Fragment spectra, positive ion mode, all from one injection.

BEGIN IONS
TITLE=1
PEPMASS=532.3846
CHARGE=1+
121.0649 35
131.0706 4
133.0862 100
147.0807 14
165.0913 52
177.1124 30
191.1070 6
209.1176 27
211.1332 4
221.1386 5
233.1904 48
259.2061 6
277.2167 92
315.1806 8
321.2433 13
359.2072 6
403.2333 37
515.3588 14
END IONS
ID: Losses from the precursor: NH3 to 515.3588. [M+NH4]+ of C28H50O8, probably CC(C)(C)CC(C)(C)c1ccc(OCCOCCOCCOCCOCCOCCOCCO)cc1. Confidence 0.73. Eluted at 5.9 min.
Structure candidates for C28H50O8 [M+NH4]+, most likely first: CC(C)(C)CC(C)(C)c1ccc(OCCOCCOCCOCCOCCOCCOCCO)cc1: 73%; none of these: 27%

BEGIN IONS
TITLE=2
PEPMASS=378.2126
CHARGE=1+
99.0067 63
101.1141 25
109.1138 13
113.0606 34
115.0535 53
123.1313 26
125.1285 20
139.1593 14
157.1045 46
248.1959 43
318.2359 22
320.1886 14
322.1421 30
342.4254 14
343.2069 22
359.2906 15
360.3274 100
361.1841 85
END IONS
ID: Fragments with one fitting formula: 115.0535 C9H7+, 113.0606 C6H9O2+. Formula: undetermined. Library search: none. Eluted at 6.0 min.

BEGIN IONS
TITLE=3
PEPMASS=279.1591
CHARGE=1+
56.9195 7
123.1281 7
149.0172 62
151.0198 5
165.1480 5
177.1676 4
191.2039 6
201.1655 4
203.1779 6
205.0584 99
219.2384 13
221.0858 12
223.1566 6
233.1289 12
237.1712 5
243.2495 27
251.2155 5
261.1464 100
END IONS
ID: Composition C16H23O4+; not identified further. This scan alone may not settle the call. Some main peaks are unassigned, so the spectrum may be mixed. Eluted at 6.0 min.

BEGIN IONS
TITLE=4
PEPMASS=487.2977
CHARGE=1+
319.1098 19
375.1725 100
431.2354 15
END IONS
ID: Losses from the precursor: C4H8 to 431.2354. Tentatively CC(C)(C)c1cc2c(c(C(C)(C)C)c1)OP(=O)(O)Oc1c(cc(C(C)(C)C)cc1C(C)(C)C)C2 (C29H43O4P, [M+H]+). Confidence 0.54. Eluted at 6.0 min.
Structure candidates for C29H43O4P [M+H]+, most likely first: CC(C)(C)c1cc2c(c(C(C)(C)C)c1)OP(=O)(O)Oc1c(cc(C(C)(C)C)cc1C(C)(C)C)C2: 54%; CC(C)(C)c1ccc2c(C(C)(C)C)c1Cc1c(C(C)(C)C)ccc(c1C(C)(C)C)OP(=O)(O)O2: 4%; COP1(=O)Oc2c(cc(C(C)(C)C)cc2C(C)(C)C)-c2cc(C(C)(C)C)cc(C(C)(C)C)c2O1: 4%; CC(C)(C)c1cc2c(c(C(C)(C)C)c1)Cc1c(cc(C(C)(C)C)cc1C(C)(C)C)OP(=O)(O)O2: 4%; none of these: 34%

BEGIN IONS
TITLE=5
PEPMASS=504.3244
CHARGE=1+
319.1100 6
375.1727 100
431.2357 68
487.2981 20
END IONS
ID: Losses from the precursor: NH3 to 487.2981. Best ion formula, uncertain: C29H47NO4P+. Confidence 0.59. Eluted at 6.1 min.
Structure candidates for C29H43O4P [M+NH4]+, most likely first: CC(C)(C)c1cc2c(c(C(C)(C)C)c1)OP(=O)(O)Oc1c(cc(C(C)(C)C)cc1C(C)(C)C)C2: 47%; none of these: 53%

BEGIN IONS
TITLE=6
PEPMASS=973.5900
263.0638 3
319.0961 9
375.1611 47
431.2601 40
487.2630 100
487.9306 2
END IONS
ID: Best ion formula, uncertain: C58H87O8P2+. This scan alone may not settle the call. Confidence 0.78. Eluted at 6.1 min.
Structure candidates for C29H43O4P [2M+H]+, most likely first: CC(C)(C)c1cc2c(c(C(C)(C)C)c1)OP(=O)(O)Oc1c(cc(C(C)(C)C)cc1C(C)(C)C)C2: 30%; none of these: 70%

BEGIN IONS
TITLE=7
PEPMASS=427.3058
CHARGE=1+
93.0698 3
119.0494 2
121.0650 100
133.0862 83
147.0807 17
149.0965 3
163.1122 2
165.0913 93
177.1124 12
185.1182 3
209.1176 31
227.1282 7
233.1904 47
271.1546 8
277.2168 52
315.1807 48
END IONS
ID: Tentatively CC(C)(C)CC(C)(C)c1ccc(OCCOCCOCCOCCOCCO)cc1 (C24H42O6, [M+H]+). Class: Benzene and substituted derivatives. Confidence 0.69. Eluted at 6.2 min.
Structure candidates for C24H42O6 [M+H]+, most likely first: CC(C)(C)CC(C)(C)c1ccc(OCCOCCOCCOCCOCCO)cc1: 69%; CCCCCC(C)(C)c1ccc(OCCOCCOCCOCCOCCO)cc1: 4%; none of these: 27%

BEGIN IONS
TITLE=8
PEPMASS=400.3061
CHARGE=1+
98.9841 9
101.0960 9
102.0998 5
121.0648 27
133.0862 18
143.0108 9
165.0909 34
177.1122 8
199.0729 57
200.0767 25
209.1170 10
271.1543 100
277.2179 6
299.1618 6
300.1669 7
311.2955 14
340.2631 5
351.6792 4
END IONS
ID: [M+NH4]+ of C22H38O5, probably Triton X-45(n=4), CC(C)(C)CC(C)(C)c1ccc(OCCOCCOCCOCCO)cc1. Confidence 0.71. Eluted at 6.3 min.
Structure candidates for C22H38O5 [M+NH4]+, most likely first: Triton X-45(n=4), CC(C)(C)CC(C)(C)c1ccc(OCCOCCOCCOCCO)cc1: 71%; none of these: 29%

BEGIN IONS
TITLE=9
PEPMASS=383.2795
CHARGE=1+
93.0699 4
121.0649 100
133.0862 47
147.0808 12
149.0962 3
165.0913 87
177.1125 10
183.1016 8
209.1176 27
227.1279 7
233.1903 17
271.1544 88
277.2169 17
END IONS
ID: [M+H]+ of C22H38O5, probably Triton X-45(n=4), CC(C)(C)CC(C)(C)c1ccc(OCCOCCOCCOCCO)cc1. Confidence 0.75. Eluted at 6.3 min.
Structure candidates for C22H38O5 [M+H]+, most likely first: Triton X-45(n=4), CC(C)(C)CC(C)(C)c1ccc(OCCOCCOCCOCCO)cc1: 75%; none of these: 25%

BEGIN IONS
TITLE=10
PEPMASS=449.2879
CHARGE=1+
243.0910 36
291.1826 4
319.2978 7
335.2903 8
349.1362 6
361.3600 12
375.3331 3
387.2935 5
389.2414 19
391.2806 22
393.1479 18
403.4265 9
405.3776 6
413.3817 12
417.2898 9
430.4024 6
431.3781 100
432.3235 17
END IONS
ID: Composition C24H42NaO6+; not identified further. Another ion of the same compound would help confirm this. Eluted at 6.3 min.

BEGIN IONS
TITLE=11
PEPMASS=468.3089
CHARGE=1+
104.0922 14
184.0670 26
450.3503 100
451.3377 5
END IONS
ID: Composition C22H47NO7P+; not identified further. This scan alone may not settle the call. Some main peaks are unassigned, so the spectrum may be mixed. Eluted at 6.4 min.

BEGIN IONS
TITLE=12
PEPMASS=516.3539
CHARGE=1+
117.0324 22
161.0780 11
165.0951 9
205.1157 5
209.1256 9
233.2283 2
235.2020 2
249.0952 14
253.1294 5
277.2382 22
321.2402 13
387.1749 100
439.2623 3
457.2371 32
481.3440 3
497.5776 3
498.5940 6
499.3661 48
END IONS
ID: Composition C27H50NO8+; not identified further. This scan alone may not settle the call. Some main peaks are unassigned, so the spectrum may be mixed. Eluted at 6.4 min.

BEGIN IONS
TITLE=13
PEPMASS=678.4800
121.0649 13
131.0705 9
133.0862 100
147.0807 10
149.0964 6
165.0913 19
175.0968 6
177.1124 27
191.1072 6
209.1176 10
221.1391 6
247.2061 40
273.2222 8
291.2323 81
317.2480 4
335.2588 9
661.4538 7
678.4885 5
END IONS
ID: Tentatively CCCCCCCCCc1ccc(OCCOCCOCCOCCOCCOCCOCCOCCOCCOCCO)cc1 or a related isomer (C35H64O11, [M+NH4]+). Confidence 0.53. Eluted at 6.5 min.
Structure candidates for C35H64O11 [M+NH4]+, most likely first: CCCCCCCCCc1ccc(OCCOCCOCCOCCOCCOCCOCCOCCOCCOCCO)cc1: 34%; CC(C)CC(C)CC(C)c1ccc(OCCOCCOCCOCCOCCOCCOCCOCCOCCOCCO)cc1: 6%; CCC(C)CCC(CC)c1ccc(OCCOCCOCCOCCOCCOCCOCCOCCOCCOCCO)cc1: 6%; CCCCCCC(C)(C)c1ccc(OCCOCCOCCOCCOCCOCCOCCOCCOCCOCCO)cc1: 4%; CC(C)CCCCCCc1ccc(OCCOCCOCCOCCOCCOCCOCCOCCOCCOCCO)cc1: 3%; none of these: 47%

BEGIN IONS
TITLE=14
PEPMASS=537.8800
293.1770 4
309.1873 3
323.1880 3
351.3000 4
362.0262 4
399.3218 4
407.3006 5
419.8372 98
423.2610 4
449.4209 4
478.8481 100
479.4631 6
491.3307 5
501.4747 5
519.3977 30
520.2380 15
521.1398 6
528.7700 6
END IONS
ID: Reads as inorganic or metal-containing ion. This scan alone may not settle the call. Confidence 0.78. Eluted at 6.5 min.

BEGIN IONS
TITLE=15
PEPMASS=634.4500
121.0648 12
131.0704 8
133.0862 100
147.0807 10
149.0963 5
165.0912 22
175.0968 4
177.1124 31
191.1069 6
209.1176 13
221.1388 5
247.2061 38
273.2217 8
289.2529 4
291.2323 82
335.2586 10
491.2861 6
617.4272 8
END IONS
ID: Tentatively Nonoxynol-9, CCCCCCCCCc1ccc(OCCOCCOCCOCCOCCOCCOCCOCCOCCO)cc1 (C33H60O10, [M+NH4]+). Class: Phenol ethers. Confidence 0.52. Eluted at 6.6 min.
Structure candidates for C33H60O10 [M+NH4]+, most likely first: Nonoxynol-9, CCCCCCCCCc1ccc(OCCOCCOCCOCCOCCOCCOCCOCCOCCO)cc1: 52%; CCC(C)CCC(CC)c1ccc(OCCOCCOCCOCCOCCOCCOCCOCCOCCO)cc1: 7%; CCC(C)CC(C)(CC)c1ccc(OCCOCCOCCOCCOCCOCCOCCOCCOCCO)cc1: 6%; CCCCCCC(C)(C)c1ccc(OCCOCCOCCOCCOCCOCCOCCOCCOCCO)cc1: 5%; none of these: 30%

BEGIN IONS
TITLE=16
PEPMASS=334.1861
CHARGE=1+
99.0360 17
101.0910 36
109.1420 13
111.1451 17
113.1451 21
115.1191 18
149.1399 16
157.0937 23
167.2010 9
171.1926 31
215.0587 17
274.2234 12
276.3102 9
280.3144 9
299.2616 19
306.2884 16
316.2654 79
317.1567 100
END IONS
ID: Best ion formula, uncertain: C15H28NO7+. This scan alone may not settle the call. Eluted at 6.6 min.

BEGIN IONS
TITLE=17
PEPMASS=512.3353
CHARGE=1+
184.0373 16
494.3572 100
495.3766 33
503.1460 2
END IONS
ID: Best ion formula, uncertain: C24H51NO8P+. This scan alone may not settle the call. Some main peaks are unassigned, so the spectrum may be mixed. Eluted at 6.7 min.

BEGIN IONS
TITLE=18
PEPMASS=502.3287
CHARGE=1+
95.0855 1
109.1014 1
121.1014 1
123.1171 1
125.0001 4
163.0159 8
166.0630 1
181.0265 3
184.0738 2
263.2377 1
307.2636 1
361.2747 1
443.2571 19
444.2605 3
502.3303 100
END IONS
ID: Losses from the precursor: C3H9N to 443.2571. Probably LPC O-18:4, C26H48NO6P, as [M+H]+. Confidence 0.87. Eluted at 6.9 min.

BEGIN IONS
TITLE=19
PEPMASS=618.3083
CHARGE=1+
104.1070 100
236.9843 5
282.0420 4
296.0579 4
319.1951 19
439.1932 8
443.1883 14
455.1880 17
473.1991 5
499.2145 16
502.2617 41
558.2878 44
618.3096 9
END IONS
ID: Losses from the precursor: C2H4O2 to 558.2878. Fragments with one fitting formula: 104.1070 C5H14NO+. Often a marker: 104.1070 (choline); isomers are possible. Formula: undetermined. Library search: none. Eluted at 6.9 min.

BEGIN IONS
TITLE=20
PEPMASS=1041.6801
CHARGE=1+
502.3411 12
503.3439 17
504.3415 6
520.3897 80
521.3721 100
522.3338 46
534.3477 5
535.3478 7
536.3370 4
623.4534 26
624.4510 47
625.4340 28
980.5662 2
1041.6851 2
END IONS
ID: Best ion formula, uncertain: C52H101N2O14P2+. What was isolated is the M+2 isotope of that ion. Eluted at 6.9 min.

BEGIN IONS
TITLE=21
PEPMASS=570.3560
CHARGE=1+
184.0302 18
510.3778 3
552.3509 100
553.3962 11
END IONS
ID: Composition C30H53NO7P+; not identified further. This scan alone may not settle the call. Eluted at 7.0 min.

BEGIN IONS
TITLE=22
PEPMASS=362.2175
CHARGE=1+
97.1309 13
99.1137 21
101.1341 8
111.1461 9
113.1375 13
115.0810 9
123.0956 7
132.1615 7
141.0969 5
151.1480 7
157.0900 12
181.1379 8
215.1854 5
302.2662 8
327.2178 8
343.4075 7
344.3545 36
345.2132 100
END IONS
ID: Composition C17H32NO7+; not identified further. This scan alone may not settle the call. Confidence 0.95. Eluted at 7.1 min.

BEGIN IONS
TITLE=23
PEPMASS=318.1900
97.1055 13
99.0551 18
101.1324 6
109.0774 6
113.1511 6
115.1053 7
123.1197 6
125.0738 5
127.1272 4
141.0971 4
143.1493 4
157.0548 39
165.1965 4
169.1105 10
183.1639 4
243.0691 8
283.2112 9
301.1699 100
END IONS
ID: Best ion formula, uncertain: C15H28NO6+. This scan alone may not settle the call. Some main peaks are unassigned, so the spectrum may be mixed. Eluted at 7.2 min.

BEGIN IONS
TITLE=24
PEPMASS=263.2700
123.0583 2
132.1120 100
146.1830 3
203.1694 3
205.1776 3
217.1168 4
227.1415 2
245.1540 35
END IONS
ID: Best ion formula, uncertain: C14H35N2O2+. This scan alone may not settle the call. Some main peaks are unassigned, so the spectrum may be mixed. Eluted at 7.2 min.

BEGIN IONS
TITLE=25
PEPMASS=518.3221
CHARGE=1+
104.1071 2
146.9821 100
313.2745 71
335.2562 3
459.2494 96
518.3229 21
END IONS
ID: Losses from the precursor: C3H9N to 459.2494. Tentatively the lipid LPC 16:0 (C24H50NO7P, [M+Na]+). Confidence 0.64. Eluted at 7.2 min.

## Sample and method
Sample origin: Homo sapiens
Instrument: LTQ Velos ETD
Method: LC-MS/MS lipidomics, positive mode
Material: blood plasma
Data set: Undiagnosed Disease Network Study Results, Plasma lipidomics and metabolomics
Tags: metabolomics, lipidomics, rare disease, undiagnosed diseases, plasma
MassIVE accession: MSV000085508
